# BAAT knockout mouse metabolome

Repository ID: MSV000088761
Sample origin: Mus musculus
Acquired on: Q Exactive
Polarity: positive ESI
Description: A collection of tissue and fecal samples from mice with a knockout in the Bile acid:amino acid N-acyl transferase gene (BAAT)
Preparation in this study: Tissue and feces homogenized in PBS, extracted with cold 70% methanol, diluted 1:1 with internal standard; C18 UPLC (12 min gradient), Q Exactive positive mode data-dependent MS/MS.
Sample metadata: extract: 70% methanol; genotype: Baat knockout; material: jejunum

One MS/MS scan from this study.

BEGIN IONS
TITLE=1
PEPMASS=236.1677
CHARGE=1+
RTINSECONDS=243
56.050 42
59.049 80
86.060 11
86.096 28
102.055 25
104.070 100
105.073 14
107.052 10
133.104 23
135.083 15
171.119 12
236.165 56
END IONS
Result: By mass alone: 104.070 C4H10NO2+, 86.096 C5H12N+, 59.049 C3H7O+. Often a marker: 86.096 (leucine or isoleucine immonium); isomers are possible. Ranked ion formulas (unconfirmed): C11H26NO2S+ (87% of fragment height). Top candidate: [M+H]+ of C11H25NO2S. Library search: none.
